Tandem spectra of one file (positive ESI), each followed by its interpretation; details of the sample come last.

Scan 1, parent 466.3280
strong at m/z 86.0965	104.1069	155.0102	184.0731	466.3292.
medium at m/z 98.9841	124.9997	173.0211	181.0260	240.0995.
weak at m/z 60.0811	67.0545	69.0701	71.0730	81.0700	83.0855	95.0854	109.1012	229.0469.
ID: Tentatively the lipid LPC O-15:1 (C23H48NO6P, [M+H]+). Retention time: 368 s.
Peak assignments: 466.3292 C23H49NO6P+ (precursor) | 240.0995 C8H19NO5P+ | 184.0731 C5H15NO4P+ | 181.0260 C5H10O5P+ | 173.0211 C3H10O6P+ | 155.0102 C3H8O5P+ | 124.9997 C2H6O4P+ | 104.1069 C5H14NO+ | 98.9841 H4O4P+ | 95.0854 C7H11+ | 86.0965 C5H12N+ | 81.0700 C6H9+ | 67.0545 C5H7+ | 60.0811 C3H10N+

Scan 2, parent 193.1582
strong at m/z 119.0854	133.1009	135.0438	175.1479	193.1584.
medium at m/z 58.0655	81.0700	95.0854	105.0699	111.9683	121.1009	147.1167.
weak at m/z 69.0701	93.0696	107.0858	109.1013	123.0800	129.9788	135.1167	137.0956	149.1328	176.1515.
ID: C13H21O+; most likely C13H20O as [M+H]+. No structure assigned. Retention time: 368 s.
Peak assignments: 193.1584 C13H21O+ (precursor) | 175.1479 C13H19+ (loss of H2O) | 149.1328 C11H17+ (loss of C2H4O) | 147.1167 C11H15+ (loss of C2H6O) | 137.0956 C9H13O+ (loss of C4H8) | 135.1167 C10H15+ (loss of C3H6O) | 133.1009 C10H13+ (loss of C3H8O) | 123.0800 C8H11O+ (loss of C5H10) | 121.1009 C9H13+ (loss of C4H8O) | 119.0854 C9H11+ (loss of C4H10O) | 109.1013 C8H13+ (loss of C5H8O) | 107.0858 C8H11+ (loss of C5H10O) | 105.0699 C8H9+ (loss of C5H12O) | 95.0854 C7H11+ (loss of C6H10O) | 93.0696 C7H9+ | 81.0700 C6H9+ | 69.0701 C5H9+

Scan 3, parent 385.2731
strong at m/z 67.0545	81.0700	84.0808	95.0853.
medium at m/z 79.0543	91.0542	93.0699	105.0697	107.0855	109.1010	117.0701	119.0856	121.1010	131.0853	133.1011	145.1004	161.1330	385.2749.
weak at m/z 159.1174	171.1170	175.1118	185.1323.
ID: Fragments with one fitting formula: 171.1170 C13H15+, 159.1174 C12H15+, 145.1004 C11H13+, 133.1011 C10H13+, 131.0853 C10H11+, 121.1010 C9H13+, 119.0856 C9H11+, 117.0701 C9H9+, 109.1010 C8H13+, 107.0855 C8H11+, 105.0697 C8H9+, 95.0853 C7H11+, 93.0699 C7H9+, 91.0542 C7H7+, 84.0808 C5H10N+, 81.0700 C6H9+, 79.0543 C6H7+, 67.0545 C5H7+. Commonly read as 91.0542 (benzyl or tropylium), 84.0808 (lysine or pipecolate immonium), though other structures fit. Retention time: 369 s.

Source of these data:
Sample origin: Mus musculus
Mass spectrometer: Q Exactive
Method: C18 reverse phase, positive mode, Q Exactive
Strain: C57BL/6N
Treatment: MV
Sleep: sleep deprivation
Latitude and longitude as deposited: 42.06 N, 87.67 W
Material: stool
Time: surgery
Extract: methanol-water (1:1)
Study: ONR Primary - Stool
Accession: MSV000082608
